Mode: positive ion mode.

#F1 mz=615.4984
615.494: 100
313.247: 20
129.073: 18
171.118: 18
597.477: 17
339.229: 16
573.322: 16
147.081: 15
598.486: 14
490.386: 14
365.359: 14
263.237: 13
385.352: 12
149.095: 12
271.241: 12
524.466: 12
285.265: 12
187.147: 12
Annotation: Ion formula C39H67O5+; adduct and structure open. A better scan would help confirm this. tR 9.0 min.

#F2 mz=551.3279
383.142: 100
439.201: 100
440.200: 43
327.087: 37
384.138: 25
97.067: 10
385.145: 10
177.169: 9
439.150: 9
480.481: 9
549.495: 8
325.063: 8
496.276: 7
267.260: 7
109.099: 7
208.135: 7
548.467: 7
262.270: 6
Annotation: Best ion formula, uncertain: C34H48O4P+. (p = 0.59). tR 9.0 min.
Assigned peaks: m/z 325.063 C18H14O4P+ | m/z 383.142 C22H24O4P+ (C12H24 lost) | m/z 439.201 C26H32O4P+ (C8H16 lost)

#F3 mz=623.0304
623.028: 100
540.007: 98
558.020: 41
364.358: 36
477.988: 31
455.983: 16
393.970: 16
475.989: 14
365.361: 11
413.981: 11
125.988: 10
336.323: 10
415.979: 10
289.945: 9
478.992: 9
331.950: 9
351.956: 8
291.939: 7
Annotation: Unassigned. tR 9.1 min.

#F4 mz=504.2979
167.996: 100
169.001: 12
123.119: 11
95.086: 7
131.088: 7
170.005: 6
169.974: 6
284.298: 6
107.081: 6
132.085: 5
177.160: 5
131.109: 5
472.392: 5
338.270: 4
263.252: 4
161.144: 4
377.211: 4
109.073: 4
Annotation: Best ion formula, uncertain: C25H46NO7S+. (p = 0.57). tR 9.6 min.
Assigned peaks: m/z 95.086 C7H11+ | m/z 131.088 C7H15S+ | m/z 132.085 C6H14NS+ | m/z 167.996 C3H6NO5S+ | m/z 169.974 C2H4NO6S+ | m/z 338.270 C20H36NO3+ (C5H10O4S lost)

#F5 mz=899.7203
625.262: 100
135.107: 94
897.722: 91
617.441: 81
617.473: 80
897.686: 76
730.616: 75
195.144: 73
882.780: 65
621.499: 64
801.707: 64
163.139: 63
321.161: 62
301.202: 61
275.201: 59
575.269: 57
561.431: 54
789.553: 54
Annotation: Best ion formula, uncertain: C51H100N2O8P+. tR 9.7 min.

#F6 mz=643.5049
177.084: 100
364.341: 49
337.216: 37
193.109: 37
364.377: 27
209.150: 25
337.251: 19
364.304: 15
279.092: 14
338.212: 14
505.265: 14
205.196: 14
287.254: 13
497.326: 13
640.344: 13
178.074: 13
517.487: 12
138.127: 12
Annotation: Low-mass fragments fit 138.127 C9H16N+. tR 9.7 min.

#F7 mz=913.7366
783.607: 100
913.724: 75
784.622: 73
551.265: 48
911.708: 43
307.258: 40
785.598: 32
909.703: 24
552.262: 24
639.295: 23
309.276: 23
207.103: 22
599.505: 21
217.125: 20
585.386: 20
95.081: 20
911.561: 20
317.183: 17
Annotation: No annotation. tR 10.3 min.

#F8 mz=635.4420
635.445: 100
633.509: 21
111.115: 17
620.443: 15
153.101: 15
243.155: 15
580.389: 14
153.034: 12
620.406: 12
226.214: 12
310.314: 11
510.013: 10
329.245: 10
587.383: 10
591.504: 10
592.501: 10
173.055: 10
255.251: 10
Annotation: Low-mass fragments fit 173.055 C6H9N2O4+. tR 10.3 min.

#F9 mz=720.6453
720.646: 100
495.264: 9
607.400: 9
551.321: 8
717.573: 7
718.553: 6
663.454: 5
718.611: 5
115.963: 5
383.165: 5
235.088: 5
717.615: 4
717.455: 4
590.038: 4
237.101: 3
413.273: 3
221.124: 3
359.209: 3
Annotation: Ion formula C43H87NNaO5+; adduct and structure open. This ion alone may not settle the call. tR 10.5 min.

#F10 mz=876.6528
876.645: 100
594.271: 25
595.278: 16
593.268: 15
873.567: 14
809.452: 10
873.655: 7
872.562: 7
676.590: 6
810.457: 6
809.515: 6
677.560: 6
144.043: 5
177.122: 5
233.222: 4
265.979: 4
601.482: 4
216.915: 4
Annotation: Unknown. tR 10.8 min.

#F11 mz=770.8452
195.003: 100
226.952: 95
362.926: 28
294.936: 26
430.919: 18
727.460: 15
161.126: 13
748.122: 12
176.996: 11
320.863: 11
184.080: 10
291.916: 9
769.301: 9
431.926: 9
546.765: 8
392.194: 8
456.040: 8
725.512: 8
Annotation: Reads as salt cluster ion (C11H7O18F6Na10+). A better scan would help confirm this. (p = 0.87). tR 12.3 min.

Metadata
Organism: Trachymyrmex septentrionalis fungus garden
Mass spectrometer: maXis
Run details: latitude and longitude as deposited: 33.08 N, 81.77 W; material: fungus garden; method: reverse phase C18, ESI positive, maXis Q-TOF; extract: dichloromethane-methanol 2:1
Title: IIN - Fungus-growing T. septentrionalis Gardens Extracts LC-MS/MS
Tags: Trachymyrmex septentrionalis, Fungus-growing ants
MassIVE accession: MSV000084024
